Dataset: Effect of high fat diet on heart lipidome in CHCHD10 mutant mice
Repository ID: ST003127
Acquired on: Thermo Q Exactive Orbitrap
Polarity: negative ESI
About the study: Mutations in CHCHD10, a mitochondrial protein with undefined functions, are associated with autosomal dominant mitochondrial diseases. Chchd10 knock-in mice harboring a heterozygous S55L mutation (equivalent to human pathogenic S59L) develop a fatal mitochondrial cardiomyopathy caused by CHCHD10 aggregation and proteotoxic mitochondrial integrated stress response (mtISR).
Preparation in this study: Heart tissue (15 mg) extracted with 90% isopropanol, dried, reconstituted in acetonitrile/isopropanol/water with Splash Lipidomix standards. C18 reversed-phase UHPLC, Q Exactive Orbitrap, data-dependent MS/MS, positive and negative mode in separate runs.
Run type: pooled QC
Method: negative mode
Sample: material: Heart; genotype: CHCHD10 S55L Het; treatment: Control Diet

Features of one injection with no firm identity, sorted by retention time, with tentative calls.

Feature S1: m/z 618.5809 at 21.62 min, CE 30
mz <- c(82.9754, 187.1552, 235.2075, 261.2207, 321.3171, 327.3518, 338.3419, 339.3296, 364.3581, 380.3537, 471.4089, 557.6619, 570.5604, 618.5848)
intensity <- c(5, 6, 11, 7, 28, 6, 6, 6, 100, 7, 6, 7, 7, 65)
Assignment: Tentatively the lipid Cer 40:2;O2 (C40H77NO3, [M-H]-). Estimated probability 0.67.
Annotated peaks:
- 618.5848 precursor
- 570.5604 C39H72NO- (CH4O2 lost)
- 380.3537 C24H46NO2-
- 364.3581 C24H46NO-
- 338.3419 C22H44NO-
- 321.3171 C22H41O-
- 235.2075 C16H27O-

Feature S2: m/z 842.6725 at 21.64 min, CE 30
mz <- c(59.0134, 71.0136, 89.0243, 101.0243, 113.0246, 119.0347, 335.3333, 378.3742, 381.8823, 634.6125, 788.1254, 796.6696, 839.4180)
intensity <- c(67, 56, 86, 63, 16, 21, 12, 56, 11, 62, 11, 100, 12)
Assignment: Ion formula C48H92NO10-; adduct and structure open. Estimated probability 1.00.
Annotated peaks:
- 634.6125 C41H80NO3-
- 378.3742 C25H48NO-
- 119.0347 C4H7O4-
- 113.0246 C5H5O3-
- 101.0243 C4H5O3-
- 89.0243 C3H5O3-
- 71.0136 C3H3O2-
- 59.0134 C2H3O2-

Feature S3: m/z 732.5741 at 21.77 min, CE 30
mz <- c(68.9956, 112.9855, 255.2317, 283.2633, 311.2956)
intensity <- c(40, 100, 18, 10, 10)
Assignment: Ion formula probably C42H79NNaO7-. Another ion of the same compound would help confirm this. Estimated probability 0.79.
Annotated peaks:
- 311.2956 C20H39O2-
- 283.2633 C18H35O2-
- 112.9855 C2H2NaO4-
- 68.9956 CH2NaO2-

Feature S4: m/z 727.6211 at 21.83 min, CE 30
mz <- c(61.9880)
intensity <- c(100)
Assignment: Tentative formulas, best first: C42H83N2O7- 0.27. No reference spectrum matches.

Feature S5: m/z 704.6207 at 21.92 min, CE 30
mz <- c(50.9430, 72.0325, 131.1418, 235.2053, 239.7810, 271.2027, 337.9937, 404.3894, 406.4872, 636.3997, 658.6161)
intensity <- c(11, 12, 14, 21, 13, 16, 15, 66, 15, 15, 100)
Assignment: Losses from the precursor: CH2O2 to 658.6161. Tentative formulas, best first: C44H82NO5- 0.80. Assuming C44H82NO5-: peaks explained: 658.6161 C43H80NO3-, 404.3894 C27H50NO-. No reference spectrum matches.

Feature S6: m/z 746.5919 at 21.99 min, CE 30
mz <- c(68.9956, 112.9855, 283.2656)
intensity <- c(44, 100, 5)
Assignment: Ion formula probably C43H81NNaO7-. Another ion of the same compound would help confirm this. Estimated probability 0.51.
Annotated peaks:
- 112.9855 C2H2NaO4-
- 68.9956 CH2NaO2-

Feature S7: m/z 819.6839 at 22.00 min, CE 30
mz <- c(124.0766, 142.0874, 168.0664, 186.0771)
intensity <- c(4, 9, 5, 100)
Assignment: No formula scored well. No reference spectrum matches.

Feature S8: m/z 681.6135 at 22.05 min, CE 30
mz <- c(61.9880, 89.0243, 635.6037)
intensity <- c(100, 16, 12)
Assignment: Tentative formulas, best first: C41H81N2O5- 0.29. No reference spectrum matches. The spectrum may be mixed.

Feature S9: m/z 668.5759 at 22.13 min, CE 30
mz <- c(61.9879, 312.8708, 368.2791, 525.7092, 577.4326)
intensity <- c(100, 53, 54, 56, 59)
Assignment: Reads as inorganic or metal-containing ion. Estimated probability 0.65.

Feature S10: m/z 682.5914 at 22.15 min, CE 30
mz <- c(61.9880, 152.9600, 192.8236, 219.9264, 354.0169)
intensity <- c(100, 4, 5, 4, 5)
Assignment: Tentative formulas, best first: C42H81ClNO3- 0.12. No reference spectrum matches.

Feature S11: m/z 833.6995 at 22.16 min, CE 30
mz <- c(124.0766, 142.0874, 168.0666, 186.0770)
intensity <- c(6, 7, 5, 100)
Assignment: No formula scored well. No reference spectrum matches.

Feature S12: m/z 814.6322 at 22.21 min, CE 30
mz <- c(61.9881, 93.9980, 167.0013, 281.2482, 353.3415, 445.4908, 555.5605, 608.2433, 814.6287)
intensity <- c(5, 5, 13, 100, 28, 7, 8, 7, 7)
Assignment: Ion C46H89NO8P-, likely [M-H]- of C46H90NO8P; structure open. Likely class: Glycerophospholipids. Estimated probability 0.72.
Annotated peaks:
- 814.6287 precursor
- 353.3415 C23H45O2-
- 281.2482 C18H33O2-

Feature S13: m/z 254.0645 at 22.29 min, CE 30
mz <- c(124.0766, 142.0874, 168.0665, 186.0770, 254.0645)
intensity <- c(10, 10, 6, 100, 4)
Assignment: No formula scored well. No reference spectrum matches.

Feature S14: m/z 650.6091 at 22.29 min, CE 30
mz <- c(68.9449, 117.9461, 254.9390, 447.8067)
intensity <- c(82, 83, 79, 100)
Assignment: Ion formula probably C41H80NO4-. Much of the strong signal is not assigned to this ion.

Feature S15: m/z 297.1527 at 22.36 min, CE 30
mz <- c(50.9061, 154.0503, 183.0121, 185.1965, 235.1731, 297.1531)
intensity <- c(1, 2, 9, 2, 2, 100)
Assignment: Ion formula probably C16H25O3S-. Estimated probability 0.53.
Annotated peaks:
- 297.1531 precursor
- 183.0121 C8H7O3S-
Possible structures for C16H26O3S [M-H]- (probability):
- 4-decan-3-ylbenzenesulfonic acid, CCCCCCCC(CC)c1ccc(S(=O)(=O)O)cc1, p=19%
- none of these, p=81%
